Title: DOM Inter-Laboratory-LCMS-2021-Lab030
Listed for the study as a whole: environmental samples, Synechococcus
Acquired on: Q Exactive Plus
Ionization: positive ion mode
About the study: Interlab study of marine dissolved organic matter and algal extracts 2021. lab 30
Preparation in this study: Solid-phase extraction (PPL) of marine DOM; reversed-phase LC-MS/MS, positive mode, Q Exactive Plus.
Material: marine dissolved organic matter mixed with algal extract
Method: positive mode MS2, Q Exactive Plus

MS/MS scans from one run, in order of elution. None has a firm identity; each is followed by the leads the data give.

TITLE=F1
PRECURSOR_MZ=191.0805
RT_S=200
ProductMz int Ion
81.0695 4 C6H9+
95.0849 4 C7H11+ (loss of C3N2O2)
97.0643 21 C6H9O+ (loss of C4H2N2O)
117.0693 2 C9H9+ (loss of CH2N2O2)
123.0798 5 C8H11O+ (loss of C2N2O)
124.0467 2
128.0780 2
141.0902 30
145.1003 3
147.0545 50 C8H7N2O+ (loss of C2H4O)
167.9761 2
174.0823 2
191.0806 100 precursor
Call: [M+H]+ of C10H10N2O2; best candidate, uncertain: 3-(2-Hydroxyethyl)quinazolin-4(3H)-one, O=c1c2ccccc2ncn1CCO. Estimated probability 0.53.
Chance of each structure for C10H10N2O2 [M+H]+: 53% 3-(2-Hydroxyethyl)quinazolin-4(3H)-one, O=c1c2ccccc2ncn1CCO; 47% not listed

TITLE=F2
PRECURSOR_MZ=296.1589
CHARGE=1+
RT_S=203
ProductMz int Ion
83.0486 1 C5H7O+
84.0804 1 C5H10N+
87.0437 1 C4H7O2+
89.0591 1
103.0385 2 C4H7O3+
111.0434 1 C6H7O2+
131.0697 1 C6H11O3+
162.1016 13 C9H12N3+
218.1160 1 C13H16NO2+ (loss of CH6N2O2)
229.0693 1
236.0902 1 C12H14NO4+ (loss of C2H8N2)
250.1059 1 C13H16NO4+ (loss of CH6N2)
264.0820 1
278.1011 2
278.1405 2
278.1746 1
279.1396 1
296.1584 100 precursor
Call: Best ion formula, uncertain: C14H22N3O4+. This ion alone may not settle the call. Estimated probability 0.62.

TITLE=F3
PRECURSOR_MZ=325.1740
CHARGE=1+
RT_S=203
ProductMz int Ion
59.0491 2 C3H7O+
171.0888 1
179.1179 1
182.0486 5
193.1432 1 C9H21O4+
197.0918 1 C9H13N2O3+
208.0276 12
219.0972 1 C8H15N2O5+
234.1110 1 C13H16NO3+ (loss of C3H9NO2)
235.1433 1 C13H19N2O2+ (loss of C3H6O3)
251.1377 20 C13H19N2O3+ (loss of C3H6O2)
261.1120 1
262.1055 1 C14H16NO4+ (loss of C2H9NO)
263.1737 1 C15H23N2O2+ (loss of CH2O3)
265.1182 1
266.1610 18 C14H22N2O3+•
275.1016 1
279.1314 3 C14H19N2O4+ (loss of C2H6O)
280.1148 1
289.1081 1
290.1017 1
293.1116 2
295.1273 1 C14H19N2O5+ (loss of C2H6)
307.1253 3
307.1637 2 C16H23N2O4+ (loss of H2O)
308.1121 2
310.1506 17 C15H22N2O5+•
325.1743 100 precursor
Call: Best ion formula, uncertain: C16H25N2O5+. Estimated probability 0.69.

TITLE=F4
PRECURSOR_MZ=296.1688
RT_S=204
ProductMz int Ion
59.0491 6 C3H7O+
87.0436 35 C4H7O2+
89.0592 52 C4H9O2+
103.0384 100 C4H7O3+
103.0748 6 C5H11O2+
131.0696 29 C6H11O3+
133.0852 22 C6H13O3+
147.0644 14 C6H11O4+
162.1016 18
163.0956 8 C7H15O4+
165.1113 5 C7H17O4+
175.0957 18 C8H15O4+
177.1112 16 C8H17O4+
191.0902 11 C8H15O5+
251.1480 19 C11H23O6+ (loss of CH3NO)
269.1585 5 C11H25O7+ (loss of HCN)
278.1021 7
278.1385 10
278.1742 5
279.1429 39 C12H23O7+ (loss of NH3)
Call: [M+NH4]+ of C12H22O7; best candidate, uncertain: 1,4,7,10,13,16-hexaoxacyclooctadecan-2-one, O=C1COCCOCCOCCOCCOCCO1. Estimated probability 0.65.
Chance of each structure for C12H22O7 [M+NH4]+: 65% 1,4,7,10,13,16-hexaoxacyclooctadecan-2-one, O=C1COCCOCCOCCOCCOCCO1; 35% not listed

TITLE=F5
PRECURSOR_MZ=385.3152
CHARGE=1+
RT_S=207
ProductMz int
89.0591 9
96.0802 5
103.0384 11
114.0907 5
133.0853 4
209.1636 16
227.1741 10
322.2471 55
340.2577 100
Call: Mass differences fit C2H7N to 340.2577. By mass alone: 114.0907 C6H12NO+, 103.0384 C4H7O3+, 89.0591 C4H9O2+. Candidate ion formulas, none certain: C20H41N4O3+ 0.42.

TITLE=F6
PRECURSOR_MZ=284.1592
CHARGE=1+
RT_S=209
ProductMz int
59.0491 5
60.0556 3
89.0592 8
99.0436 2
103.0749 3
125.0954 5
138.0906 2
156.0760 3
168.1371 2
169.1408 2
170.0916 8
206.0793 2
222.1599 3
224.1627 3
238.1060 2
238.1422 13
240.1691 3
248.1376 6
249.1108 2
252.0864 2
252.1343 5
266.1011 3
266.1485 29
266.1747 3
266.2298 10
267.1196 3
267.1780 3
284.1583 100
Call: Mass differences fit H2O to 266.1485, CH4O to 252.1343, 2 H2O to 248.1376. By mass alone: 170.0916 C7H12N3O2+, 168.1371 C10H18NO+, 156.0760 C6H10N3O2+, 138.0906 C8H12NO+, 125.0954 C8H13O+, 103.0749 C5H11O2+, 99.0436 C5H7O2+, 89.0592 C4H9O2+, 59.0491 C3H7O+. Often a marker: 89.0592 (polyethylene glycol unit); isomers are possible.

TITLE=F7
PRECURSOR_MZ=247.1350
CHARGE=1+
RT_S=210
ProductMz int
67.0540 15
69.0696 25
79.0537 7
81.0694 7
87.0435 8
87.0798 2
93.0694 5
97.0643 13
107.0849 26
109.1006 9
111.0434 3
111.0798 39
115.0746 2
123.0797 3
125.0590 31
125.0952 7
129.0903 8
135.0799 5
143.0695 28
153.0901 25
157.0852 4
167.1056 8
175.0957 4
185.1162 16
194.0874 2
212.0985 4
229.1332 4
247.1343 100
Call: Best ion formula, uncertain: C11H20NO5+. What was isolated is the M+1 isotope of that ion. Estimated probability 0.52.

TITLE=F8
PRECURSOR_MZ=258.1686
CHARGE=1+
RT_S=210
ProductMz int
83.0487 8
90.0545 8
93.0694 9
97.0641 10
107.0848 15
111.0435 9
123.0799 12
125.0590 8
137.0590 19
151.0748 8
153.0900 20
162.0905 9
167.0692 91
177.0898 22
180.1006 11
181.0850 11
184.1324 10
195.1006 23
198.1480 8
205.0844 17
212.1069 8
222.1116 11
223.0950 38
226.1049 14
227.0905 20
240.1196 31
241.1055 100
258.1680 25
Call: Best ion formula, uncertain: C13H24NO4+.

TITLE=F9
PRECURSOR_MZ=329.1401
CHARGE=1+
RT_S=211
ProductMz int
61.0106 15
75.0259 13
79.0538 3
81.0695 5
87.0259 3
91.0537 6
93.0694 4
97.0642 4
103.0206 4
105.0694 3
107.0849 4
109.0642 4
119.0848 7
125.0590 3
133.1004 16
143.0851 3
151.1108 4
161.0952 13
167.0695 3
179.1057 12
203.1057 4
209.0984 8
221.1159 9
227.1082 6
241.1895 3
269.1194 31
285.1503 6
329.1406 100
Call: Mass differences fit CO2 to 285.1503, C2H4O2 to 269.1194. Candidate ion formulas, none certain: C16H25O5S+ 0.87. Under C16H25O5S+: main product ions: 285.1503 C15H25O3S+, 269.1194 C14H21O3S+, 227.1082 C12H19O2S+, 221.1159 C13H17O3+, 209.0984 C12H17OS+, 203.1057 C13H15O2+, 179.1057 C11H15O2+, 167.0695 C9H11O3+, 161.0952 C11H13O+, 151.1108 C10H15O+, 143.0851 C11H11+, 133.1004 C10H13+, 125.0590 C7H9O2+, 119.0848 C9H11+, 109.0642 C7H9O+, 107.0849 C8H11+, 105.0694 C8H9+, 103.0206 C4H7OS+, 97.0642 C6H9O+, 93.0694 C7H9+, 91.0537 C7H7+, 87.0259 C4H7S+, 81.0695 C6H9+, 79.0538 C6H7+, 75.0259 C3H7S+, 61.0106 C2H5S+.

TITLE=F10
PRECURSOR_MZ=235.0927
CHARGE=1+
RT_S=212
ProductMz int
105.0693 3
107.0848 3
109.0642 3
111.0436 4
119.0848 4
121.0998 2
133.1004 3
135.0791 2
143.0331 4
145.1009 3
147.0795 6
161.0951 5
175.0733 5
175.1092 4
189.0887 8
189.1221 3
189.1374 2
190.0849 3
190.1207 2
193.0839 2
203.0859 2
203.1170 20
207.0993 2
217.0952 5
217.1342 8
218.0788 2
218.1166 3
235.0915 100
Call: Ion formula C11H16NaO4+; adduct and structure open. This ion alone may not settle the call.

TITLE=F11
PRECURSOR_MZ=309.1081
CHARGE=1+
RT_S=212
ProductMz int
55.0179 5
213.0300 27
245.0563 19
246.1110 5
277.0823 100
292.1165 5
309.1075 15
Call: Mass differences fit CH4O to 277.0823. Candidate ion formulas, none certain: C12H22O7P+ 0.60; C17H18NaO4+ 0.23. Top candidate: [M+H]+ of C12H21O7P. Under C12H22O7P+: fragments: 277.0823 C11H18O6P+, 245.0563 C10H14O5P+, 213.0300 C9H10O4P+, 55.0179 C3H3O+.

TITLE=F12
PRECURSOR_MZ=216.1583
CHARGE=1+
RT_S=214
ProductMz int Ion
86.0959 27 C5H12N+
93.0692 12 C7H9+
95.0486 17 C6H7O+
95.0849 11 C7H11+
97.0643 10 C6H9O+
99.0432 11 C5H7O2+
100.0752 10 C5H10NO+
104.0700 34 C4H10NO2+
107.0851 10 C8H11+
109.1008 12 C8H13+
111.0434 22 C6H7O2+
111.0799 18 C7H11O+
113.0590 62 C6H9O2+
121.0645 11 C8H9O+ (loss of C3H13NO2)
125.0954 22 C8H13O+ (loss of C3H9NO2)
135.0799 22 C9H11O+ (loss of C2H11NO2)
139.0747 15 C8H11O2+ (loss of C3H11NO)
142.0857 17 C7H12NO2+ (loss of C4H10O)
146.1169 35 C7H16NO2+ (loss of C4H6O)
153.0901 40 C9H13O2+ (loss of C2H9NO)
163.0743 21
174.0307 18
181.0849 100
184.0961 23
187.1320 12 C10H19O3+ (loss of CH3N)
198.1844 20
199.0955 64
216.1574 13 precursor
Call: C11H22NO3+; most likely C11H21NO3 as [M+H]+. No structure assigned. Estimated probability 0.96.

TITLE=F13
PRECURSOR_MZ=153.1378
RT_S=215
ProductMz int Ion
55.0179 2
67.0540 2 C5H7+ (loss of C4H10N2)
79.0538 8 C6H7+ (loss of C3H10N2)
83.0486 2
83.0850 5 C6H11+ (loss of C3H6N2)
93.0694 36 C7H9+ (loss of C2H8N2)
95.0486 15
107.0486 5
107.0849 26 C8H11+ (loss of CH6N2)
111.0798 10
117.0692 3
125.0590 2
135.0797 41
136.0831 2
153.1378 100 precursor
Call: Best ion formula, uncertain: C9H17N2+. Estimated probability 0.65.

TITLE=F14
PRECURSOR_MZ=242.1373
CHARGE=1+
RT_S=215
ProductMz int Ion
70.0647 4 C4H8N+
80.0491 4 C5H6N+
88.0387 10 C3H6NO2+
95.0849 13 C7H11+
122.0957 97 C8H12N+
123.0797 6 C8H11O+
124.0749 9 C7H10NO+
150.0904 10 C9H12NO+ (loss of C3H8O3)
164.0686 5
168.1010 8 C9H14NO2+ (loss of C3H6O2)
182.0803 20 C9H12NO3+ (loss of C3H8O)
182.1165 98 C10H16NO2+ (loss of C2H4O2)
192.0643 20
196.0950 4 C10H14NO3+ (loss of C2H6O)
210.0748 100
210.1103 6 C11H16NO3+ (loss of CH4O)
224.0900 7
242.1360 73 precursor
Call: C12H20NO4+; most likely C12H19NO4 as [M+H]+. No structure assigned. Estimated probability 0.83.

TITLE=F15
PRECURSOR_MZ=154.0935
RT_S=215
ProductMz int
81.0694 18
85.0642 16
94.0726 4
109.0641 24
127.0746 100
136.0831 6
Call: Ion formula C9H13O2+; adduct and structure open. What was isolated is the M+1 isotope of that ion. Estimated probability 0.95.

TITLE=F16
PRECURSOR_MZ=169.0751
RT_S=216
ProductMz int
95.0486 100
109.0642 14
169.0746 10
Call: No confident match or formula.

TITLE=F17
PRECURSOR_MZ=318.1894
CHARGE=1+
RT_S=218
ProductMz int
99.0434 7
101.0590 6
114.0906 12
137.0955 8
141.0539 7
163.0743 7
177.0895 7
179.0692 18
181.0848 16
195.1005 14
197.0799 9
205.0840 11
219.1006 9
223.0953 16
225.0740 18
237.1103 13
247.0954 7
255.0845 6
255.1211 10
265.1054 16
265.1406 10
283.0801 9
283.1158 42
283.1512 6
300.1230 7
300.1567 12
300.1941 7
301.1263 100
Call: Best ion formula, uncertain: C15H28NO6+. This ion alone may not settle the call.

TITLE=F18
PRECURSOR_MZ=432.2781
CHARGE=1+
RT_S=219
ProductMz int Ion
87.0435 5 C4H7O2+
89.0592 100 C4H9O2+
133.0853 70 C6H13O3+
177.1112 26 C8H17O4+
221.1367 6 C10H21O5+
415.2515 24 C18H39O10+ (loss of NH3)
Call: [M+NH4]+ of C18H38O10, probably Nonaethylene glycol, OCCOCCOCCOCCOCCOCCOCCOCCOCCO. Class: Organooxygen compounds. Estimated probability 0.88.
Chance of each structure for C18H38O10 [M+NH4]+: 88% Nonaethylene glycol, OCCOCCOCCOCCOCCOCCOCCOCCOCCO; 12% not listed

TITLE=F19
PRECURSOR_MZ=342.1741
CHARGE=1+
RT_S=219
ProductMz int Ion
59.0491 14 C3H7O+
103.0384 27 C4H7O3+
103.0748 8 C5H11O2+
117.0539 100 C5H9O3+
161.0798 7 C7H13O4+
Call: [M+NH4]+ of C13H24O9; best candidate, uncertain: COC(=O)COCCOCCOCCOCCOCC(=O)O. Class: Carboxylic acids and derivatives. Estimated probability 0.59.
Chance of each structure for C13H24O9 [M+NH4]+: 59% COC(=O)COCCOCCOCCOCCOCC(=O)O; 41% not listed
